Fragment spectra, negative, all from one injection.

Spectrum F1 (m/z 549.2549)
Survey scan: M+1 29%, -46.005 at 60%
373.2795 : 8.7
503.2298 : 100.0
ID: Best ion formula, uncertain: C25H41O13-. A better scan would help confirm this. Some main peaks are unassigned, so the spectrum may be mixed. Elutes at 2703 s. CE 35.

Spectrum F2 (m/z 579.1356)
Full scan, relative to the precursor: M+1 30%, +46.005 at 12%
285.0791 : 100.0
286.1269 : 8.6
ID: Best ion formula, uncertain: C26H27O15-. A better scan would help confirm this. Elutes at 2679 s. CE 35.

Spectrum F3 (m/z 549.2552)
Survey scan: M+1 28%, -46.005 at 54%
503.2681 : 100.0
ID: Best ion formula, uncertain: C25H41O13-. A better scan would help confirm this. Some main peaks are unassigned, so the spectrum may be mixed. Elutes at 2706 s. CE 35.

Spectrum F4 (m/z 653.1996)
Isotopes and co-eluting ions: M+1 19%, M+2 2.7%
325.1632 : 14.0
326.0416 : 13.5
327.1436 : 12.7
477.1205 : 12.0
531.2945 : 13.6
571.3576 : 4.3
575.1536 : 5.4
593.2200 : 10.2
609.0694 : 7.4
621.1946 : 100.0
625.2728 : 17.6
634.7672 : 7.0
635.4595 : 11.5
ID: Best ion formula, uncertain: C30H35O16-. The selected precursor is its M+2 isotope peak. Elutes at 2564 s. CE 35.

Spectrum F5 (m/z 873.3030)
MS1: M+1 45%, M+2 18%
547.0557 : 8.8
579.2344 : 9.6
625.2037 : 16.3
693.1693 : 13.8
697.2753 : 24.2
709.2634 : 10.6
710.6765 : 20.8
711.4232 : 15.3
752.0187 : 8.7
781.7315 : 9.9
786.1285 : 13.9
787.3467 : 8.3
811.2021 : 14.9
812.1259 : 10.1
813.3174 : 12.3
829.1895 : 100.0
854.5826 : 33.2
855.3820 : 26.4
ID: Best ion formula, uncertain: C39H53O22-. A better scan would help confirm this. Some main peaks are unassigned, so the spectrum may be mixed. Elutes at 2592 s. CE 35.

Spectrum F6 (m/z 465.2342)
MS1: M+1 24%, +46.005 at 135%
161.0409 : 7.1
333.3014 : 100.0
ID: Best ion formula, uncertain: C21H37O11-. Some main peaks are unassigned, so the spectrum may be mixed. Elutes at 2597 s. CE 35.

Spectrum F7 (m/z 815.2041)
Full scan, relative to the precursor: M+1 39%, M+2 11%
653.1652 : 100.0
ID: Ion formula C38H39O20-; adduct and structure open. A better scan would help confirm this. Elutes at 2702 s. CE 35.
Peak assignments: 653.1652 C36H29O12-

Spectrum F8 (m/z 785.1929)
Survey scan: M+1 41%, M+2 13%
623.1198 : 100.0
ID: Best ion formula, uncertain: C37H37O19-. A better scan would help confirm this. Elutes at 2698 s. CE 35.
Peak assignments: 623.1198 C34H23O12-

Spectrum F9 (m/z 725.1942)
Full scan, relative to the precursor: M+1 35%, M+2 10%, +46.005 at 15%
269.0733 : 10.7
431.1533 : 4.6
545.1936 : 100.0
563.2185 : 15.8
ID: Ion formula C32H37O19-; adduct and structure open. A better scan would help confirm this. Some main peaks are unassigned, so the spectrum may be mixed. Elutes at 2601 s. CE 35.

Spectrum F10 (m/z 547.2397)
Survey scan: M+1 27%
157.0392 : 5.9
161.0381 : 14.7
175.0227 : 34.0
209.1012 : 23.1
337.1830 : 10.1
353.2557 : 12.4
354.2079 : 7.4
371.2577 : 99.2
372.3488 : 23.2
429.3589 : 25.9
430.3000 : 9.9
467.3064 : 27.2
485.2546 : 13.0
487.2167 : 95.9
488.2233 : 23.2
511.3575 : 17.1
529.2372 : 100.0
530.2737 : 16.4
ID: Best ion formula, uncertain: C25H39O13-. Elutes at 2601 s. CE 35.

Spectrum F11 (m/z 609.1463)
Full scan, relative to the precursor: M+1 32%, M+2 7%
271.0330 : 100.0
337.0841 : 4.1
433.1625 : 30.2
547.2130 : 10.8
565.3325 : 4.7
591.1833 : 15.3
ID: Ion formula C27H29O16-; adduct and structure open. A better scan would help confirm this. Elutes at 2640 s. CE 35.

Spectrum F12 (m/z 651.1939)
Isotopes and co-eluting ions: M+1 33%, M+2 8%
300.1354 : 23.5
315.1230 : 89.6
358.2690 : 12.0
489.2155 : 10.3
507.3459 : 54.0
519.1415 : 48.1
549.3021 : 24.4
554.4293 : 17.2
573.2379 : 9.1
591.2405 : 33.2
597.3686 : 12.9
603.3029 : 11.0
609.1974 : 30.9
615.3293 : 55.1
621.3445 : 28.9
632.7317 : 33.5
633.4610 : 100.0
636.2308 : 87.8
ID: Best ion formula, uncertain: C30H35O16-. Some main peaks are unassigned, so the spectrum may be mixed. Elutes at 2581 s. CE 35.

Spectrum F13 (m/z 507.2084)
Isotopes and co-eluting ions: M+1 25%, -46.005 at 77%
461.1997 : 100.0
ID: Ion formula C22H35O13-; adduct and structure open. A better scan would help confirm this. Elutes at 2588 s. CE 35.

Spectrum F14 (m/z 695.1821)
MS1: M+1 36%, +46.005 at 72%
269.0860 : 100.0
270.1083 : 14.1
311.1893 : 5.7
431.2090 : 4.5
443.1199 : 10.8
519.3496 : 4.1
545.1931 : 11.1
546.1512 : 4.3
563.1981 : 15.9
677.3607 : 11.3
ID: Best ion formula, uncertain: C31H35O18-. Another ion of the same compound would help confirm this. Elutes at 2646 s. CE 35.

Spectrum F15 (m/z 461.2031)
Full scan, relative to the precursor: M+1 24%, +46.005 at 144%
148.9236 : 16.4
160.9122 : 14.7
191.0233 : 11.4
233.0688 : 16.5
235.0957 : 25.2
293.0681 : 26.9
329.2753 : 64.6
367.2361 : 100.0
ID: Best ion formula, uncertain: C21H33O11-. Another ion of the same compound would help confirm this. Some main peaks are unassigned, so the spectrum may be mixed. Elutes at 2597 s. CE 35.

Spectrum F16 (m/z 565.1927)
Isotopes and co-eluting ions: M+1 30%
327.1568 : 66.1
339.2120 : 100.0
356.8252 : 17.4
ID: Tentative formulas, best first: C35H28F3N2S- (74% of fragment height). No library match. Elutes at 2618 s. CE 35.

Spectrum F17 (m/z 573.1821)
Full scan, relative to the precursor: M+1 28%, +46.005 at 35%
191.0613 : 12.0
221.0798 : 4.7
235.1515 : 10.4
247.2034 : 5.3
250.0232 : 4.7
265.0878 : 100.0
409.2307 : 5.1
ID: No confident formula. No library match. Elutes at 2655 s. CE 35.

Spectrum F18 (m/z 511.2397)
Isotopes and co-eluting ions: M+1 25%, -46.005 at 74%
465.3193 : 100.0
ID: Best ion formula, uncertain: C22H39O13-. Another ion of the same compound would help confirm this. Some main peaks are unassigned, so the spectrum may be mixed. Elutes at 2597 s. CE 35.

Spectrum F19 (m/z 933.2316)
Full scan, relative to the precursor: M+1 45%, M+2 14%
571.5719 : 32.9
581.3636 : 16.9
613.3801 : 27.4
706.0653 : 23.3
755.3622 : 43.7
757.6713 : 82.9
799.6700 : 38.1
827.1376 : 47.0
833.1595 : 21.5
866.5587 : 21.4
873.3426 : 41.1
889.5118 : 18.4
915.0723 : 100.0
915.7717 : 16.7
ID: Best ion formula, uncertain: C42H45O24-. A better scan would help confirm this. Some main peaks are unassigned, so the spectrum may be mixed. Elutes at 2573 s. CE 35.

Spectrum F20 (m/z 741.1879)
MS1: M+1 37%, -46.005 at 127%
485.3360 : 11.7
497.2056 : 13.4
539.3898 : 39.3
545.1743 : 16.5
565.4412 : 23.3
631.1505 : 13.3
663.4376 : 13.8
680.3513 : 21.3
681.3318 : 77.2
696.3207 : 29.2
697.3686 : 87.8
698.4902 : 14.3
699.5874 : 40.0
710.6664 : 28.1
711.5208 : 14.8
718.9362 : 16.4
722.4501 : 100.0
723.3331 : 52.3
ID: Best ion formula, uncertain: C32H37O20-. Some main peaks are unassigned, so the spectrum may be mixed. Elutes at 2650 s. CE 35.

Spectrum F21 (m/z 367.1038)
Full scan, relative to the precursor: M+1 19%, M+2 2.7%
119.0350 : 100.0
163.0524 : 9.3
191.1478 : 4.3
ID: Best ion formula, uncertain: C17H19O9-. Another ion of the same compound would help confirm this. Elutes at 2591 s. CE 35.
Peak assignments: 119.0350 C4H7O4-

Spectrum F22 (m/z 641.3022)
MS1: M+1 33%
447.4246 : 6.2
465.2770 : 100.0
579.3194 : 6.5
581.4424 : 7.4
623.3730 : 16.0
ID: Tentative formulas, best first: C39H43F2N2O2S- (54% of fragment height); C36H44F3N2O3S- (54% of fragment height). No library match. Elutes at 2622 s. CE 35.

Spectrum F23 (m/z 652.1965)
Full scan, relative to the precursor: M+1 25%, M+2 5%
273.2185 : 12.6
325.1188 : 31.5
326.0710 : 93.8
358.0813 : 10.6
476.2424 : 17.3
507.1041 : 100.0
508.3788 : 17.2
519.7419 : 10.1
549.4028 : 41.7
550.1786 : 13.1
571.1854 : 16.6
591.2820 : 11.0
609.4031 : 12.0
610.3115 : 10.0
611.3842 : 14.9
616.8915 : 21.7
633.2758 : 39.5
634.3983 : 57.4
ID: Best ion formula, uncertain: C30H35O16-. The selected precursor is its M+1 isotope peak. Elutes at 2562 s. CE 35.

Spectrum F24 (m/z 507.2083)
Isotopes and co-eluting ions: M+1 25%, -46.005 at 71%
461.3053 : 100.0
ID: Best ion formula, uncertain: C22H35O13-. A better scan would help confirm this. Some main peaks are unassigned, so the spectrum may be mixed. Elutes at 2591 s. CE 35.

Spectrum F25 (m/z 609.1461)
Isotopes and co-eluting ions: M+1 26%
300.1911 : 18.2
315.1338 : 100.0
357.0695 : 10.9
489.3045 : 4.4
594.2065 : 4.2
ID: Ion formula C27H29O16-; adduct and structure open. A better scan would help confirm this. Some main peaks are unassigned, so the spectrum may be mixed. Elutes at 2611 s. CE 35.

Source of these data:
Listed for the study as a whole: Petroselinum crispum, blank sample
Instrument: LTQ-FT (Thermo Fisher Scientific)
This injection: organism: Petroselinum crispum; cultivar: Paramount; tissue: shoot; treatment: greenhouse grown, 34S labeled
Data set: LC-MS analysis of parsley
Accession: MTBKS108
